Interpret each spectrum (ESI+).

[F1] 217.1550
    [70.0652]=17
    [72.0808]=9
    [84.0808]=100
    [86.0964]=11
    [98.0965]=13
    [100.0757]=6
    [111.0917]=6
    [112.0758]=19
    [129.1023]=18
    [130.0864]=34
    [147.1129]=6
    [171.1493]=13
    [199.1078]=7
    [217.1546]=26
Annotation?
Mass differences fit CH2O2 to 171.1493. C10H21N2O3+; most likely C10H20N2O3 as [M+H]+. No structure assigned. Observed at 1.1 min.
Candidates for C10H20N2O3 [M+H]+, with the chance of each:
Lys-C4:0, CCCC(=O)NC(CCCCN)C(=O)O (12%)
other (88%)

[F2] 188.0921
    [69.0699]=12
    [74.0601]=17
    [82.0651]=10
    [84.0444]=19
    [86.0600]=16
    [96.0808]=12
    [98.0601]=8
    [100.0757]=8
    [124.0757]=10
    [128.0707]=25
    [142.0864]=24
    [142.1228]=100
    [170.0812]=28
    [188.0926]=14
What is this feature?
Mass differences fit H2O to 170.0812, CH2O2 to 142.0864, C2H4O2 to 128.0707, CH2O2 + H2O to 124.0757. Ion formula C8H14NO4+; adduct and structure open. Observed at 1.2 min.
Candidates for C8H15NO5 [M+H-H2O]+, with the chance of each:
CCC(NC(C(=O)O)C(C)O)C(=O)O (16%)
other (84%)

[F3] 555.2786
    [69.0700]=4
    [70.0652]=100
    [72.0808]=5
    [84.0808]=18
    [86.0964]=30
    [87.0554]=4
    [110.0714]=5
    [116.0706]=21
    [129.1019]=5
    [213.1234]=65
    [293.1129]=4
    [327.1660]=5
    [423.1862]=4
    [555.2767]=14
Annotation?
C24H39N6O9+; most likely C24H38N6O9 as [M+H]+. No structure assigned. Observed at 3.1 min.

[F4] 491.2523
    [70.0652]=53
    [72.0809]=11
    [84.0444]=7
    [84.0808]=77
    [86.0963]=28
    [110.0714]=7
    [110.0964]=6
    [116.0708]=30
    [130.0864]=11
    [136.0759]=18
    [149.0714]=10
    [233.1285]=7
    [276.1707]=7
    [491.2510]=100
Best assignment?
Small ions: 116.0708 C5H10NO2+, 110.0964 C7H12N+, 86.0963 C5H12N+, 84.0808 C5H10N+, 84.0444 C4H6NO+, 72.0809 C4H10N+, 70.0652 C4H8N+. Observed at 3.4 min.

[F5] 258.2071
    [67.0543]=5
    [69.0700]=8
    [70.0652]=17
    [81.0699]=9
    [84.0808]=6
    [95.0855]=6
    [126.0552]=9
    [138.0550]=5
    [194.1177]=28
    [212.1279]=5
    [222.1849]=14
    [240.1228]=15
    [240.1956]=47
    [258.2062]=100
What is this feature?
Mass differences fit H2O to 240.1956, 2 H2O to 222.1849. C14H28NO3+; most likely C14H27NO3 as [M+H]+. No structure assigned. Observed at 4.0 min.
Candidates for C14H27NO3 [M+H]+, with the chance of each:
CC1NC(CCCCCCCC(=O)O)CCC1O (19%)
other (81%)

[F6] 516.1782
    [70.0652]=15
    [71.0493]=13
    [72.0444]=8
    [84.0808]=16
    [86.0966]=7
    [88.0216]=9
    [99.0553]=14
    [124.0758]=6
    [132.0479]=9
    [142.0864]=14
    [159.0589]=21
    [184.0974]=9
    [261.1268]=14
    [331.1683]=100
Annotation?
Small ions: 99.0553 C4H7N2O+, 86.0966 C5H12N+, 84.0808 C5H10N+, 72.0444 C3H6NO+, 70.0652 C4H8N+. Observed at 4.0 min.

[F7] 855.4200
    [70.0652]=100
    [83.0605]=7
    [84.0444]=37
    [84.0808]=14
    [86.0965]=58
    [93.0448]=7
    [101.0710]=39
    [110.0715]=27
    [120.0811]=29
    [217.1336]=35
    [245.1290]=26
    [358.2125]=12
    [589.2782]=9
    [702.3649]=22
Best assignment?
Small ions: 120.0811 C8H10N+, 101.0710 C4H9N2O+, 93.0448 C5H5N2+, 86.0965 C5H12N+, 84.0808 C5H10N+, 84.0444 C4H6NO+, 83.0605 C4H7N2+, 70.0652 C4H8N+. Observed at 4.1 min.

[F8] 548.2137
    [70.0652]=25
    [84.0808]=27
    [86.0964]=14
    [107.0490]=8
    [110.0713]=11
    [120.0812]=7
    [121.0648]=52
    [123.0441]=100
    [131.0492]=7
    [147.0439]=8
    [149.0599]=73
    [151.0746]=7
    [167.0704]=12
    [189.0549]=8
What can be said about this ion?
Small ions: 120.0812 C8H10N+, 86.0964 C5H12N+, 84.0808 C5H10N+, 70.0652 C4H8N+. Candidate ion formulas, none certain: C27H34NO11+, score 0.28. Observed at 4.2 min.

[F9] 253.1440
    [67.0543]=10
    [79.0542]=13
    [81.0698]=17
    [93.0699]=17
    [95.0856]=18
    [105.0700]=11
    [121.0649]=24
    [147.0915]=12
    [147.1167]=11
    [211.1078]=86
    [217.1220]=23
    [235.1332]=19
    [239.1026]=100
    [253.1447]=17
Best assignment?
Mass differences fit H2O to 235.1332, 2 H2O to 217.1220. Ion formula C14H21O4+; adduct and structure open. Much of the strong signal is not assigned to this ion. Observed at 4.4 min.

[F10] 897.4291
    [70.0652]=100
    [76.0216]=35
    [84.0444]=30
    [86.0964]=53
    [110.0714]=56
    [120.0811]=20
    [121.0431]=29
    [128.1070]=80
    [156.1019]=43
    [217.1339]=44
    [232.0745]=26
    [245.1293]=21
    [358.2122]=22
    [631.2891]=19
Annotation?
Small ions: 120.0811 C8H10N+, 86.0964 C5H12N+, 84.0444 C4H6NO+, 70.0652 C4H8N+. Observed at 4.6 min.

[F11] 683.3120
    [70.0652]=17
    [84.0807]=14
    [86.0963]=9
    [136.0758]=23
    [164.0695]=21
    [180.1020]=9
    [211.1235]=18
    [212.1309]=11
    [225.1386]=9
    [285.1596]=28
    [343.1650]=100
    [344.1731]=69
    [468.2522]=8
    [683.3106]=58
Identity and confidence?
Small ions: 86.0963 C5H12N+, 84.0807 C5H10N+, 70.0652 C4H8N+. Observed at 4.6 min.

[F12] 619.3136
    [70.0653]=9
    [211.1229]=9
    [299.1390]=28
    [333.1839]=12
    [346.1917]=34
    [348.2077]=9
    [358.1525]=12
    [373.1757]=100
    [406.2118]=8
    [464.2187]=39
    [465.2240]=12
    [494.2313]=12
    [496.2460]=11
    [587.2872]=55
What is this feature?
Mass differences fit CH4O to 587.2872. Small ions: 70.0653 C4H8N+. Observed at 4.7 min.

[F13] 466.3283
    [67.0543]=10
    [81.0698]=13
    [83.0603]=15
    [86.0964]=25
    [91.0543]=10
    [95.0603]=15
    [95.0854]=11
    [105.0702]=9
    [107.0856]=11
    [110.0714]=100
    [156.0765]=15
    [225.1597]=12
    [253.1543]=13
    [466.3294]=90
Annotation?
Small ions: 156.0765 C6H10N3O2+, 107.0856 C8H11+, 95.0854 C7H11+, 95.0603 C5H7N2+, 86.0964 C5H12N+, 83.0603 C4H7N2+, 81.0698 C6H9+, 67.0543 C5H7+. Candidate ion formulas, none certain: C25H44N3O5+, score 0.76. Top candidate: [M+H]+ of C25H43N3O5. Observed at 5.4 min.

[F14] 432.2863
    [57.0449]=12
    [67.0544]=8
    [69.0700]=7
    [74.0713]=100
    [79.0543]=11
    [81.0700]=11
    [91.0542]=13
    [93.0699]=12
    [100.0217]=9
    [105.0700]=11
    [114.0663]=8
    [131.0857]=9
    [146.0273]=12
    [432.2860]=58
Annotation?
Small ions: 131.0857 C10H11+, 105.0700 C8H9+, 93.0699 C7H9+, 91.0542 C7H7+, 81.0700 C6H9+, 79.0543 C6H7+, 74.0713 C2H8N3+, 57.0449 C2H5N2+. Candidate ion formulas, none certain: C24H38N3O4+, score 0.16. Observed at 5.4 min.

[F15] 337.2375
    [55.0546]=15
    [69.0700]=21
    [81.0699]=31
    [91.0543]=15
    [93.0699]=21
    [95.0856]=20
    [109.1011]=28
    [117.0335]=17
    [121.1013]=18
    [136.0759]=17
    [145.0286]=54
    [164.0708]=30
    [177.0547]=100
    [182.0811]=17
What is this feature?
Small ions: 121.1013 C9H13+, 109.1011 C8H13+, 95.0856 C7H11+, 93.0699 C7H9+, 91.0543 C7H7+, 81.0699 C6H9+, 69.0700 C5H9+, 55.0546 C4H7+. Observed at 5.4 min.

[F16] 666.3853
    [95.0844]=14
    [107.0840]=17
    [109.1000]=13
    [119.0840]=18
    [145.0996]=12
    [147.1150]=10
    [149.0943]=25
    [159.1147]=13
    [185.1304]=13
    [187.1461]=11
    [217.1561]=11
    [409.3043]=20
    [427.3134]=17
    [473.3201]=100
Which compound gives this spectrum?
Ion formula probably C35H56NO11+. This scan alone may not settle the call. Observed at 5.4 min.

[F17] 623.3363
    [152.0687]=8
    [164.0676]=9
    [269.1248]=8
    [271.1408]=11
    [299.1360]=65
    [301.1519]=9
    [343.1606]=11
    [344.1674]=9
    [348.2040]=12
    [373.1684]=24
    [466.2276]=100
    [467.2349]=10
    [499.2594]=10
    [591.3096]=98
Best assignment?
Mass differences fit CH4O to 591.3096. Observed at 5.4 min.

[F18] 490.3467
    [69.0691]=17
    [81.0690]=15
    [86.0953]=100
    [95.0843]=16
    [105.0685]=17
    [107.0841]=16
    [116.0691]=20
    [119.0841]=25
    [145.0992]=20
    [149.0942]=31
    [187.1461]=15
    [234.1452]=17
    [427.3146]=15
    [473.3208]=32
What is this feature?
Mass differences fit NH3 to 473.3208. Small ions: 69.0691 C5H9+. Observed at 5.7 min.

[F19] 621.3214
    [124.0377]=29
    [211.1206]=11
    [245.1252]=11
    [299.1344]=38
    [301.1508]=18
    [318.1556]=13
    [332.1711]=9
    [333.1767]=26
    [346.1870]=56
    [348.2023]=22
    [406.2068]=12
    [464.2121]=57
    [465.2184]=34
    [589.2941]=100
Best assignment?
Mass differences fit CH4O to 589.2941. Observed at 5.8 min.

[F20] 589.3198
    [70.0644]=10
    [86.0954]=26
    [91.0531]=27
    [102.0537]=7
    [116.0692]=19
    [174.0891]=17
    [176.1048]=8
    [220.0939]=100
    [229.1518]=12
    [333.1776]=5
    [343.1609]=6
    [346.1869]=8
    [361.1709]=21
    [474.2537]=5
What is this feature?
Small ions: 86.0954 C5H12N+, 70.0644 C4H8N+. Observed at 5.8 min.

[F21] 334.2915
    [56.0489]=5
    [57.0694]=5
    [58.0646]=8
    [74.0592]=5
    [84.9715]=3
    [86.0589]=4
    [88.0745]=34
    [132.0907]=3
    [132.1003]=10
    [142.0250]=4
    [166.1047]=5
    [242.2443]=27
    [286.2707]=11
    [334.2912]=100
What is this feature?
Small ions: 74.0592 C3H8NO+, 58.0646 C3H8N+, 57.0694 C4H9+, 56.0489 C3H6N+. Observed at 5.9 min.

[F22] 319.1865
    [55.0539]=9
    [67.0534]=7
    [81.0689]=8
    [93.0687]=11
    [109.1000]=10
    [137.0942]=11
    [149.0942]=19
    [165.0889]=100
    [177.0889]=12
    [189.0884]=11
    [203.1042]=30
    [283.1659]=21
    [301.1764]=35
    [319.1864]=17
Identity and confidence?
Mass differences fit H2O to 301.1764, 2 H2O to 283.1659. Small ions: 55.0539 C4H7+. Observed at 6.1 min.

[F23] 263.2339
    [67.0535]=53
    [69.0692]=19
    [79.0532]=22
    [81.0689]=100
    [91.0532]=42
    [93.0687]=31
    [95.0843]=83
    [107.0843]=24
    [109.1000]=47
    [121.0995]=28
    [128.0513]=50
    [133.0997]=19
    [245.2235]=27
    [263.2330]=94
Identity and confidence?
Mass differences fit H2O to 245.2235. Ion formula probably C13H31N2O3+. Possibly formed in the source. Observed at 6.1 min.

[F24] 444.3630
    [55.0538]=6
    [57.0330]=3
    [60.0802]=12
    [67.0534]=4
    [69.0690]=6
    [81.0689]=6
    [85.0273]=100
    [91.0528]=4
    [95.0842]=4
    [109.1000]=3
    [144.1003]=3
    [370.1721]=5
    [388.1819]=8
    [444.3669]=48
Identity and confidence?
Small ions: 69.0690 C5H9+, 60.0802 C3H10N+, 55.0538 C4H7+. Observed at 6.2 min.

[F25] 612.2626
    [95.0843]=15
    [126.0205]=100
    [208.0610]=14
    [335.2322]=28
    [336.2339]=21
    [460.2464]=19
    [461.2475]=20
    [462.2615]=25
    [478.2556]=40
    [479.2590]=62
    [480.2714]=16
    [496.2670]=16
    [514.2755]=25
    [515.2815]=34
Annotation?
No confident match or formula. Observed at 6.2 min.

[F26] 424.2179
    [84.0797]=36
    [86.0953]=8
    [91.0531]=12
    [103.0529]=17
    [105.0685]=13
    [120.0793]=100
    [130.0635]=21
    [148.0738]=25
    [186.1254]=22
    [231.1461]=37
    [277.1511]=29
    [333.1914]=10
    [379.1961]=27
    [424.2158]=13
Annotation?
Mass differences fit CH3NO to 379.1961. Small ions: 84.0797 C5H10N+. Observed at 6.2 min.

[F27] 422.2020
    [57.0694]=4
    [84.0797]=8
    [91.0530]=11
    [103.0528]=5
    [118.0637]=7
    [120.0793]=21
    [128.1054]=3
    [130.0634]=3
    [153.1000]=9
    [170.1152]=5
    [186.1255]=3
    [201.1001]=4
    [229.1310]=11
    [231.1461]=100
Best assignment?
Ion formula probably C19H28N5O6+. This spectrum alone may not be enough to confirm it. Observed at 6.3 min.

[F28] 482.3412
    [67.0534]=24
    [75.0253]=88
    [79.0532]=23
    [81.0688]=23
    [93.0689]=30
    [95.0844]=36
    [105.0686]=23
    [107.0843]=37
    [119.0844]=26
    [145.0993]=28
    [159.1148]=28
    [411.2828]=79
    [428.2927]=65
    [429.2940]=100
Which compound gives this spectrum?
No confident match or formula. Observed at 6.4 min.

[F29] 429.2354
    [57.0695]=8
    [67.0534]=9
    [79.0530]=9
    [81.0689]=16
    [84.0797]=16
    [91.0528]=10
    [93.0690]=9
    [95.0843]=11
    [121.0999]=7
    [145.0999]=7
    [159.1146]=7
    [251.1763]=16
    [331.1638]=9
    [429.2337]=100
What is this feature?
Small ions: 57.0695 C4H9+. Observed at 6.4 min.

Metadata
Source: Mus musculus
Mass spectrometer: Q Exactive
Material: feces
Strain: C57BL/6J
Method: Q Exactive
Study: Hyperglycemic Gut Antibiotic Resilience
MassIVE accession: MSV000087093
